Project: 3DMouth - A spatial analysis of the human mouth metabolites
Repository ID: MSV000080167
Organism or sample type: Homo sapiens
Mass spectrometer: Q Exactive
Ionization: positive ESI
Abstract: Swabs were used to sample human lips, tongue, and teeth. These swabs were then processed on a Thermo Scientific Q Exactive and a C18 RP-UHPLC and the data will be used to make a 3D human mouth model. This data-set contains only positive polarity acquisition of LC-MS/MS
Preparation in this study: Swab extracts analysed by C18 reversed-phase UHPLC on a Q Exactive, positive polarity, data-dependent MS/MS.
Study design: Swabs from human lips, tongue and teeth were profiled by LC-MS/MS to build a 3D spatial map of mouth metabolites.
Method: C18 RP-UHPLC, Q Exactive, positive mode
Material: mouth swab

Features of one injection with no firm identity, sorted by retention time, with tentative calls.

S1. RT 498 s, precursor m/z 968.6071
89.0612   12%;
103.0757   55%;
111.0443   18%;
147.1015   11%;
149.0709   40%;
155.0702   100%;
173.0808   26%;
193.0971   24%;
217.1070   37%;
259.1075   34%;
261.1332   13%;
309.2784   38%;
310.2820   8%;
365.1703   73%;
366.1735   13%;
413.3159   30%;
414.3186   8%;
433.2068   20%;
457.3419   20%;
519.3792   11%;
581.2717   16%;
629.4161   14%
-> Small ions: 89.0612 C4H9O2+.

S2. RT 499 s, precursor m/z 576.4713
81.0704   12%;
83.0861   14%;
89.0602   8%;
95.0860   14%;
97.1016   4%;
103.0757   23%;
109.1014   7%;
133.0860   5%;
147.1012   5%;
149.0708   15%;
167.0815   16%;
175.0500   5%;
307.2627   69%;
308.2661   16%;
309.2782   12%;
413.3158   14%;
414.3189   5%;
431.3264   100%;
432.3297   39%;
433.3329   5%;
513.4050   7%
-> Small ions: 109.1014 C8H13+, 95.0860 C7H11+, 89.0602 C4H9O2+, 83.0861 C6H11+, 81.0704 C6H9+.

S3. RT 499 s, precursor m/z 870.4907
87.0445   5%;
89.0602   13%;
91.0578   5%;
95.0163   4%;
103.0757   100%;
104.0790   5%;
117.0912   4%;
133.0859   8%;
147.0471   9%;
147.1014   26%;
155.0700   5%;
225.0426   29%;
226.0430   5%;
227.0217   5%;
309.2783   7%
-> Small ions: 89.0602 C4H9O2+, 87.0445 C4H7O2+.

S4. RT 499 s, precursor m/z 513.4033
81.0705   5% <C6H9+>;
83.0861   30% <C6H11+>;
95.0859   6% <C7H11+>;
97.1016   7% <C7H13+>;
103.0757   14% <C5H11O2+>;
123.0918   8% <C7H11N2+>;
135.1169   4% <C10H15+>;
149.0708   46% <C8H9N2O+>;
150.0745   4%;
167.0813   31% <C8H11N2O2+>;
175.0500   18% <C9H7N2O2+>;
193.1000   4%;
231.1125   5% <C13H15N2O2+>;
245.1282   6% <C14H17N2O2+>;
259.1440   5% <C15H19N2O2+>;
309.2786   6% <C20H37O2+>;
387.3361   4% <C25H43N2O+>;
413.3161   22% <C26H41N2O2+>;
414.3193   8%;
431.3263   100% <C26H43N2O3+>;
432.3298   35%
-> Tentative composition C32H53N2O3+. Estimated probability 0.60.

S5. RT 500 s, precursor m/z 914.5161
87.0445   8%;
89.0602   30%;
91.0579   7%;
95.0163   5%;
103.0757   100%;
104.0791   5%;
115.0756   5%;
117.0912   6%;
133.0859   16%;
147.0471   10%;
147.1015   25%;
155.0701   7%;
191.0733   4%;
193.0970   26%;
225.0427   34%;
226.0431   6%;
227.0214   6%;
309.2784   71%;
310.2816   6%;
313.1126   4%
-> Small ions: 89.0602 C4H9O2+, 87.0445 C4H7O2+. Possible markers: 89.0602 (polyethylene glycol unit).

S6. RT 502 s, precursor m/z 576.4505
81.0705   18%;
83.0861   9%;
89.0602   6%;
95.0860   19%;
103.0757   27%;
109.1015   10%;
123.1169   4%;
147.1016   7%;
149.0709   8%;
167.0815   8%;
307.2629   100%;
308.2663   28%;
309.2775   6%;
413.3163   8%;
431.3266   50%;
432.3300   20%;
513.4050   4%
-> Small ions: 109.1015 C8H13+, 95.0860 C7H11+, 89.0602 C4H9O2+, 83.0861 C6H11+, 81.0705 C6H9+.

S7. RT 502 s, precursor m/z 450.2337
83.0497   5% <C5H7O+>;
111.0443   12% <C6H7O2+>;
129.0548   4% <C6H9O3+>;
155.0703   100%;
156.0737   10%;
173.0809   22%;
217.1069   19%;
389.1805   10% <C18H29O9+>;
433.2067   81% <C20H33O10+>;
434.2101   23%
-> [M+NH4]+ of C20H32O10, probably 1,4,7,14,17,20-hexaoxacyclohexacosane-8,13,21,26-tetrone, O=C1CCCCC(=O)OCCOCCOC(=O)CCCCC(=O)OCCOCCO1. Likely class: Carboxylic acids and derivatives. Estimated probability 0.74.
Ranked candidates for C20H32O10 [M+NH4]+: 1,4,7,14,17,20-hexaoxacyclohexacosane-8,13,21,26-tetrone, O=C1CCCCC(=O)OCCOCCOC(=O)CCCCC(=O)OCCOCCO1 0.74; other 0.26

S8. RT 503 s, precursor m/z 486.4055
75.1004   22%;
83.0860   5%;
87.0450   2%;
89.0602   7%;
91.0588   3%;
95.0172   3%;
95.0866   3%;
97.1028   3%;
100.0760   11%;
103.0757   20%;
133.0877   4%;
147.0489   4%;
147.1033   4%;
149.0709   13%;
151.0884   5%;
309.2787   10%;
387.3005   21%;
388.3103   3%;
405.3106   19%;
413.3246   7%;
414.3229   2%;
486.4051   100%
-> Small ions: 95.0866 C7H11+, 89.0602 C4H9O2+, 87.0450 C4H7O2+, 83.0860 C6H11+. Possible markers: 89.0602 (polyethylene glycol unit).
